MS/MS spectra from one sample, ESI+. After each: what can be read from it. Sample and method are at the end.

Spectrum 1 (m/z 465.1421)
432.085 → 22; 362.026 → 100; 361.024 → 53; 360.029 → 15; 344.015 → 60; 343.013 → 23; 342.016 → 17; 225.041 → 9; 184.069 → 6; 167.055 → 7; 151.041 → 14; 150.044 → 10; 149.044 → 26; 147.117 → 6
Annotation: Fragments with one fitting formula: 147.117 C11H15+. No formula scored well. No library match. Elutes at 49.7 min.

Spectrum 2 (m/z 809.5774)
186.077 → 21; 185.077 → 32; 184.073 → 100 C5H15NO4P+; 125.000 → 5 C2H6O4P+
Annotation: Likely the lipid PE 40:6 (C45H78NO8P, [M+NH4]+). A better scan would help confirm this. Elutes at 50.3 min.

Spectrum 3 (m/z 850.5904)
651.516 → 12; 185.076 → 12; 184.073 → 100 C5H15NO4P+
Annotation: Likely formula C48H84NO9P ([M+H]+, ion C48H85NO9P+). Likely class: Glycerophospholipids. Elutes at 49.8 min.

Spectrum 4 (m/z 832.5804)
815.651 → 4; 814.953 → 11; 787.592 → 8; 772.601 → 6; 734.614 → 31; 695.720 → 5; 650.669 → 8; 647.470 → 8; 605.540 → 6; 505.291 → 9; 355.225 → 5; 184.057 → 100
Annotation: Tentative composition C48H83NO8P+. A better scan would help confirm this. Elutes at 50.2 min.

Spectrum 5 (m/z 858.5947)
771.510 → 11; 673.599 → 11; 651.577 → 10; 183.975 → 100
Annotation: Tentative composition C50H85NO8P+. A better scan would help confirm this. Much of the strong signal is not assigned to this ion. Elutes at 52.1 min.

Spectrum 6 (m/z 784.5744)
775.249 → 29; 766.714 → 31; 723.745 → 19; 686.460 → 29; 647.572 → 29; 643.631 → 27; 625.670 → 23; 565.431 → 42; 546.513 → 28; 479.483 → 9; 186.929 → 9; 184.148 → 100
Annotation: Tentative composition C44H81NO8P+. The selected precursor is its M+2 isotope peak. Elutes at 51.2 min.

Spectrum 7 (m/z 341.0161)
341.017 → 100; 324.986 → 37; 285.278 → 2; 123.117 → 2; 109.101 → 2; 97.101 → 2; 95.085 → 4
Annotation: Fragments with one fitting formula: 109.101 C8H13+, 97.101 C7H13+, 95.085 C7H11+. Ranked ion formulas (unconfirmed): C10H15O9P2+, score 0.24. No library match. Elutes at 49.7 min.

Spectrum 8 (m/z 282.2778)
282.279 → 100 C18H36NO+ (precursor); 265.252 → 40 C18H33O+; 247.241 → 53 C18H31+; 163.148 → 14; 149.132 → 22 C11H17+; 135.117 → 25 C10H15+; 128.107 → 17 C7H14NO+; 121.101 → 18 C9H13+; 114.091 → 23 C6H12NO+; 111.117 → 20 C8H15+; 109.101 → 18 C8H13+; 100.076 → 14 C5H10NO+; 97.101 → 32 C7H13+; 95.085 → 21 C7H11+
Annotation: Tentatively the lipid FA 18:1 amide (C18H35NO, [M+H]+). Elutes at 49.7 min.

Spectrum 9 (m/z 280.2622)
280.263 → 79 C18H34NO+ (precursor); 263.236 → 100 C18H31O+; 245.226 → 85 C18H29+; 161.132 → 14; 149.132 → 17 C11H17+; 147.117 → 14 C11H15+; 135.116 → 16 C10H15+; 133.101 → 15 C10H13+; 123.116 → 21 C9H15+; 121.101 → 15 C9H13+; 114.091 → 15 C6H12NO+; 109.101 → 33 C8H13+; 97.101 → 17 C7H13+; 95.085 → 36 C7H11+
Annotation: Likely formula C18H33NO ([M+H]+, ion C18H34NO+). Likely class: Fatty Acyls. Elutes at 50.7 min.

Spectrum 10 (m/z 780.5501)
780.549 → 36 C42H80NNaO8P+ (precursor); 721.476 → 59 C39H71NaO8P+; 597.484 → 100; 575.502 → 31; 146.981 → 72 C2H5NaO4P+
Annotation: Likely formula C42H80NO8P ([M+Na]+, ion C42H80NNaO8P+). Likely class: Glycerophospholipids. Elutes at 51.9 min.

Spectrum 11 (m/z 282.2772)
282.278 → 100 C18H36NO+ (precursor); 265.252 → 38 C18H33O+; 247.241 → 51 C18H31+; 163.148 → 13; 149.132 → 21 C11H17+; 135.116 → 25 C10H15+; 128.107 → 18 C7H14NO+; 121.101 → 16 C9H13+; 114.091 → 23 C6H12NO+; 111.117 → 22 C8H15+; 109.101 → 16 C8H13+; 100.075 → 14 C5H10NO+; 97.101 → 32 C7H13+; 95.085 → 21 C7H11+
Annotation: Tentatively the lipid FA 18:1 amide (C18H35NO, [M+H]+). Elutes at 51.8 min.

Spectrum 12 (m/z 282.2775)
282.278 → 100 C18H36NO+ (precursor); 265.252 → 41 C18H33O+; 247.241 → 51 C18H31+; 163.148 → 15; 149.132 → 21 C11H17+; 135.116 → 25 C10H15+; 128.107 → 17 C7H14NO+; 121.101 → 18 C9H13+; 114.091 → 24 C6H12NO+; 111.117 → 22 C8H15+; 109.101 → 17 C8H13+; 100.075 → 15 C5H10NO+; 97.101 → 35 C7H13+; 95.085 → 21 C7H11+
Annotation: Tentatively the lipid FA 18:1 amide (C18H35NO, [M+H]+). Elutes at 50.7 min.

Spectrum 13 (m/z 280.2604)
280.263 → 88 C18H34NO+ (precursor); 263.236 → 100 C18H31O+; 245.226 → 84 C18H29+; 165.163 → 14 C12H21+; 161.132 → 14; 149.132 → 16 C11H17+; 135.117 → 14 C10H15+; 128.107 → 14 C7H14NO+; 123.117 → 18 C9H15+; 121.101 → 13 C9H13+; 114.091 → 14 C6H12NO+; 109.101 → 29 C8H13+; 97.101 → 15 C7H13+; 95.085 → 30 C7H11+
Annotation: Likely formula C18H33NO ([M+H]+, ion C18H34NO+). Likely class: Fatty Acyls. Elutes at 51.7 min.

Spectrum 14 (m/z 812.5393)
715.488 → 49 C39H72O9P+; 673.513 → 44 C38H74O7P+; 651.567 → 4; 629.218 → 5; 628.542 → 100 C37H75NO4P+; 627.629 → 9; 342.405 → 5
Annotation: Likely the lipid PS 38:4 (C44H78NO10P, [M+H]+). Elutes at 51.3 min.

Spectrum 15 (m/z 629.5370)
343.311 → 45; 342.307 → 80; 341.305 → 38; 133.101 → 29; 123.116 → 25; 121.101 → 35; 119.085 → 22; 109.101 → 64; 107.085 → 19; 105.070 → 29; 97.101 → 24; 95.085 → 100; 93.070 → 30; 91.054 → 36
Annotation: Fragments with one fitting formula: 133.101 C10H13+, 123.116 C9H15+, 121.101 C9H13+, 119.085 C9H11+, 109.101 C8H13+, 107.085 C8H11+, 105.070 C8H9+, 97.101 C7H13+, 95.085 C7H11+, 93.070 C7H9+, 91.054 C7H7+. No formula scored well. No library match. Elutes at 51.1 min.

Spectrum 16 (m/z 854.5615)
671.499 → 54; 649.518 → 11; 513.237 → 7 C27H39NaO6P+; 184.073 → 7; 146.981 → 100 C2H5NaO4P+; 131.085 → 4 C10H11+; 121.101 → 5 C9H13+; 95.085 → 6 C7H11+; 93.070 → 5 C7H9+; 91.054 → 5 C7H7+
Annotation: Likely formula C48H82NO8P ([M+Na]+, ion C48H82NNaO8P+). Likely class: Glycerophospholipids. Elutes at 51.4 min.

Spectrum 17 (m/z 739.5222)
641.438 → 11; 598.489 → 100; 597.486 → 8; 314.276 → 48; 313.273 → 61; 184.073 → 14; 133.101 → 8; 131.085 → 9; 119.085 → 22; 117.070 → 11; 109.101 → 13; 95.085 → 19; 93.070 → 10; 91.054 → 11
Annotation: Fragments with one fitting formula: 133.101 C10H13+, 131.085 C10H11+, 119.085 C9H11+, 117.070 C9H9+, 109.101 C8H13+, 95.085 C7H11+, 93.070 C7H9+, 91.054 C7H7+. No formula scored well. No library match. Elutes at 50.3 min.

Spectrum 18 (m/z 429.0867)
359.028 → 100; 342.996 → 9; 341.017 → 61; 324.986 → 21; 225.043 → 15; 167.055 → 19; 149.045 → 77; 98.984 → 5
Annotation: Reads as siloxane background ion. Elutes at 49.7 min.

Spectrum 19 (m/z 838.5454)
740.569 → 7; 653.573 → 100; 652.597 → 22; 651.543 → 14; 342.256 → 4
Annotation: Tentatively the lipid PS 40:6 (C46H78NO10P, [M+H]+). The selected precursor is its M+2 isotope peak. Elutes at 51.6 min.

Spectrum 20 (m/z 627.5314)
627.533 → 26 C41H71O4+ (precursor); 341.304 → 100 C21H41O3+; 203.179 → 25 C15H23+; 133.101 → 27 C10H13+; 123.116 → 15 C9H15+; 121.101 → 13 C9H13+; 119.085 → 43 C9H11+; 109.101 → 28 C8H13+; 107.085 → 13 C8H11+; 105.070 → 29 C8H9+; 97.101 → 18 C7H13+; 95.085 → 59 C7H11+; 93.070 → 18 C7H9+; 91.054 → 33 C7H7+
Annotation: Tentative composition C41H71O4+. Elutes at 50.6 min.

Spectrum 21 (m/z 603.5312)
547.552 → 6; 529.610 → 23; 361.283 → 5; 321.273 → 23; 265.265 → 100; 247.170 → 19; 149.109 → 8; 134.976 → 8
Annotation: Composition C39H71O4+; not identified further. A better scan would help confirm this. Elutes at 49.9 min.

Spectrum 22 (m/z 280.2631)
280.263 → 69 C18H34NO+ (precursor); 263.237 → 100 C18H31O+; 245.226 → 93 C18H29+; 161.132 → 19; 149.132 → 21 C11H17+; 147.117 → 19 C11H15+; 135.117 → 18 C10H15+; 133.101 → 20 C10H13+; 123.117 → 26 C9H15+; 121.101 → 18 C9H13+; 114.091 → 18 C6H12NO+; 109.101 → 41 C8H13+; 97.101 → 20 C7H13+; 95.085 → 44 C7H11+
Annotation: Likely formula C18H33NO ([M+H]+, ion C18H34NO+). Elutes at 49.7 min.

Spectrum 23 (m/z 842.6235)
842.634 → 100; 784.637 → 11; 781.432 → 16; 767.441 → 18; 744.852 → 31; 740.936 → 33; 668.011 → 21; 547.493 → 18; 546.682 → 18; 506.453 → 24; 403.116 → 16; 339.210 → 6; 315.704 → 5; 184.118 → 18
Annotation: Tentative composition C47H89NO9P+. A better scan would help confirm this. Elutes at 51.5 min.

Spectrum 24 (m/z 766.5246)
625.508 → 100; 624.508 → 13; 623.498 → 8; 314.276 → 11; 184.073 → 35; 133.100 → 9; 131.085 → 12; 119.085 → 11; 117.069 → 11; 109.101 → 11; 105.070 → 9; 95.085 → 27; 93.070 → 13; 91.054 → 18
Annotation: Tentative composition C43H75NO8P+. The selected precursor is its M+2 isotope peak. Elutes at 51.9 min.

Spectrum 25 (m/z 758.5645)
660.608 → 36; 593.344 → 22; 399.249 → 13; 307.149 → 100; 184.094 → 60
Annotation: Tentative composition C42H81NO8P+. A better scan would help confirm this. Elutes at 51.1 min.

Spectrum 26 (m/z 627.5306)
341.304 → 100 C21H41O3+; 203.179 → 24 C15H23+; 133.101 → 32 C10H13+; 131.085 → 16 C10H11+; 123.116 → 17 C9H15+; 121.101 → 18 C9H13+; 119.085 → 47 C9H11+; 109.101 → 39 C8H13+; 107.085 → 16 C8H11+; 105.070 → 34 C8H9+; 97.101 → 19 C7H13+; 95.085 → 72 C7H11+; 93.070 → 26 C7H9+; 91.054 → 45 C7H7+
Annotation: Tentative composition C41H71O4+. Elutes at 51.6 min.

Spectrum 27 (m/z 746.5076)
385.273 → 16 C25H37O3+; 362.245 → 7 C18H37NO4P+; 264.268 → 12 C18H34N+; 185.076 → 15; 184.073 → 100 C5H15NO4P+; 131.085 → 9 C10H11+; 125.000 → 7 C2H6O4P+; 119.085 → 10 C9H11+; 117.070 → 7 C9H9+; 107.085 → 8 C8H11+; 105.070 → 9 C8H9+; 95.085 → 9 C7H11+; 93.070 → 13 C7H9+; 91.054 → 14 C7H7+
Annotation: Tentative composition C43H73NO7P+. A better scan would help confirm this. Elutes at 51.2 min.

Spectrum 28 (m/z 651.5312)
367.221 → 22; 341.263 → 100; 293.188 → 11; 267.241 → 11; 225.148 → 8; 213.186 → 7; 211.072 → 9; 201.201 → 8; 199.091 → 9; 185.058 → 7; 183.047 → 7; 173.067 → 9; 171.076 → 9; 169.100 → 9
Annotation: Composition C43H71O4+; not identified further. A better scan would help confirm this. Much of the strong signal is not assigned to this ion. Elutes at 49.7 min.

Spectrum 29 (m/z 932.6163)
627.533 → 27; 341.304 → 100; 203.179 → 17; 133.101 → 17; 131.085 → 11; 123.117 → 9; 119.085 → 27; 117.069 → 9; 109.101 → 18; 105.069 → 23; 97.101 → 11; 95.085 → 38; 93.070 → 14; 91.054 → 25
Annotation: Fragments with one fitting formula: 133.101 C10H13+, 131.085 C10H11+, 123.117 C9H15+, 119.085 C9H11+, 117.069 C9H9+, 109.101 C8H13+, 105.069 C8H9+, 97.101 C7H13+, 95.085 C7H11+, 93.070 C7H9+, 91.054 C7H7+. No formula scored well. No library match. Elutes at 49.6 min.

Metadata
Sample origin: Mus musculus
Instrument: LTQ Orbitrap Velos
Treatment: West Nile virus E218A mutant
Time: 1 days
Method: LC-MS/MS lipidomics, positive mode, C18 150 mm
Strain: C57BL/6J
Extract: MPLEx chloroform/methanol, lipid phase
Material: brain cortex
Project: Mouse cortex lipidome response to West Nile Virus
Tags: omics, lipidomics, WNV
